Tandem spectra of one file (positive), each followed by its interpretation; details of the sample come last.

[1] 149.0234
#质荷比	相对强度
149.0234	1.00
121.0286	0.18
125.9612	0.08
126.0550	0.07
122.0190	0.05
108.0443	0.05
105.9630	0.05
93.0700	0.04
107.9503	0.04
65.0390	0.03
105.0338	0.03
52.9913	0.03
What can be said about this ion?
Ion formula C8H5O3+; adduct and structure open. Observed at 272 s.

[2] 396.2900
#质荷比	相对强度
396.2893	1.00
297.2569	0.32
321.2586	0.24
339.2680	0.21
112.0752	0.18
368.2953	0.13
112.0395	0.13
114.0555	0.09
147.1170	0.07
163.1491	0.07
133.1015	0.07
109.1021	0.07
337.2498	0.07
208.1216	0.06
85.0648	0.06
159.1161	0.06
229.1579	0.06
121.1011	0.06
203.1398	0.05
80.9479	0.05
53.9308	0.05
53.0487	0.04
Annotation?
Ion formula probably C26H38NO2+. Observed at 292 s.
Peak formulas, by exact mass: 85.0648: C5H9O+ | 109.1021: C8H13+ | 112.0395: C5H6NO2+ | 112.0752: C6H10NO+ | 114.0555: C5H8NO2+ | 121.1011: C9H13+ | 133.1015: C10H13+ | 147.1170: C11H15+ | 159.1161: C12H15+ | 163.1491: C12H19+ | 229.1579: C16H21O+ (C10H17NO lost) | 297.2569: C22H33+ (C4H5NO2 lost) | 321.2586: C24H33+ (C2H5NO2 lost) | 339.2680: C24H35O+ (C2H3NO lost) | 368.2953: C25H38NO+ (CO lost) | 396.2893: C26H38NO2+ precursor

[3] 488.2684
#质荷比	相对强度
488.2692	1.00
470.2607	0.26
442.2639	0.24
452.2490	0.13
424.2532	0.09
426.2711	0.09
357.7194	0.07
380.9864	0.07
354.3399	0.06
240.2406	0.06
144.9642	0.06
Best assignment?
Neutral losses: CH2O2 to 442.2639, CH2O2 + H2O to 424.2532. No confident formula. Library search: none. Observed at 283 s.

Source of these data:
Instrument: Q Exactive
Material: glycodeoxycholic acid
Run type: standard
Method: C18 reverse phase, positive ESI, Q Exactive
Project: ONR Primary Bile acids
Tags: GNPS, Metabolomics, Bile acids
Accession: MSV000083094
